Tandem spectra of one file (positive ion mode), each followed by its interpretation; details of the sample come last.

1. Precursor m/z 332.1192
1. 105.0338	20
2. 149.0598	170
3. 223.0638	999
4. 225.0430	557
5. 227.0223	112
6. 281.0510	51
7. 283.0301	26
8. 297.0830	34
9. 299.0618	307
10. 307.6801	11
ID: Likely siloxane background ion. Confidence 0.95. RT 462 s.

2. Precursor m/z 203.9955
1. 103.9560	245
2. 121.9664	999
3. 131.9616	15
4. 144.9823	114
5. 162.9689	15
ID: Likely inorganic or metal-containing ion. Confidence 0.80. RT 470 s.

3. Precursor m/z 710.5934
1. 81.0706	842 <C6H9+>
2. 93.0703	364 <C7H9+>
3. 95.0861	864 <C7H11+>
4. 109.1015	460 <C8H13+>
5. 121.1015	357 <C9H13+>
6. 139.0230	426
7. 245.2268	425 <C18H29+>
8. 263.2371	319 <C18H31O+>
9. 675.5548	999 <C42H75O6+ (loss of H2O + NH3)>
10. 693.5657	695 <C42H77O7+ (loss of NH3)>
ID: Tentative composition C42H80NO7+. Confidence 0.68. RT 497 s.

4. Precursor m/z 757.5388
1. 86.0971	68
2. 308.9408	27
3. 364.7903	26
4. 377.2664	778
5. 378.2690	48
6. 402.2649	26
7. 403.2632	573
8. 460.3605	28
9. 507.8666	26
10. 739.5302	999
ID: Neutral losses: H2O to 739.5302. By mass alone: 86.0971 C5H12N+. Candidate ion formulas, none certain: C44H73N2O8+ (score 0.26, explains 88%). RT 498 s.

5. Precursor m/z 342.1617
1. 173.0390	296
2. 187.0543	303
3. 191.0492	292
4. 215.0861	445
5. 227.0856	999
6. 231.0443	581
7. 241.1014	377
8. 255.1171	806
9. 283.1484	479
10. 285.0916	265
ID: Candidate ion formulas, none certain: C19H21FN3O2+ (score 0.10, explains 96%). RT 509 s.

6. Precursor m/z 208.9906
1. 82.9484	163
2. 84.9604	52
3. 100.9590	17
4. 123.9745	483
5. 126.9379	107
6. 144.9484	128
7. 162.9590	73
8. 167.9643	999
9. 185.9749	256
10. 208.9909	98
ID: Likely inorganic or metal-containing ion. Confidence 0.80. RT 513 s.

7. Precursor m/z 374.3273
1. 81.0705	378 <C6H9+>
2. 83.0861	324 <C6H11+>
3. 95.0861	528 <C7H11+>
4. 97.1018	273 <C7H13+>
5. 109.1016	231 <C8H13+>
6. 121.1015	511 <C9H13+>
7. 135.1171	543 <C10H15+>
8. 247.2423	592 <C18H31+ (loss of C3H13NO4)>
9. 265.2527	932 <C18H33O+ (loss of C3H11NO3)>
10. 339.2899	999 <C21H39O3+ (loss of H2O + NH3)>
ID: A weak lead: MG 18:1, C21H40O4, [M+NH4]+. Confidence 0.52. RT 513 s.

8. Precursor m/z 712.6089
1. 81.0705	249 <C6H9+>
2. 83.0862	222 <C6H11+>
3. 95.0861	362 <C7H11+>
4. 121.1014	252 <C9H13+>
5. 135.1169	238 <C10H15+>
6. 265.2523	246 <C18H33O+>
7. 595.5462	223 <C41H71O2+ (loss of CH11NO5)>
8. 647.5602	411 <C41H75O5+ (loss of CH7NO2)>
9. 677.5716	999 <C42H77O6+ (loss of H2O + NH3)>
10. 695.5817	613 <C42H79O7+ (loss of NH3)>
ID: Tentative composition C42H82NO7+. Confidence 0.87. RT 514 s.

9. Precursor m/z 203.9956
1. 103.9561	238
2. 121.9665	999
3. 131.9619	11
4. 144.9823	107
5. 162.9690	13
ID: Likely inorganic or metal-containing ion. Confidence 0.80. RT 546 s.

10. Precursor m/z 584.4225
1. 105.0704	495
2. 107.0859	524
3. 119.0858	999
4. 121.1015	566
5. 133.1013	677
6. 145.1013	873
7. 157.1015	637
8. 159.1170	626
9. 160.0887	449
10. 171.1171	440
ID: By mass alone: 171.1171 C13H15+, 159.1170 C12H15+, 157.1015 C12H13+, 145.1013 C11H13+, 133.1013 C10H13+, 121.1015 C9H13+, 119.0858 C9H11+, 107.0859 C8H11+, 105.0704 C8H9+. Candidate ion formulas, none certain: C36H59NO3P+ (score 0.12, explains 100%). RT 572 s.

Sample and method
Organism or sample type: Mus musculus
Acquired on: Q Exactive
Study design: Mice were fed a normal, iron-enriched (0.6% Fe) or iron-depleted diet for about three months. Fecal metabolites were tracked over time to see how dietary iron changes the gut metabolome.
This injection: health: healthy; material: feces; extract: methanol-water (4:1); method: C18 reverse phase, positive ESI, Q Exactive
Study: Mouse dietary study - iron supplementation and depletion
Keywords: Dietary study, iron, metals
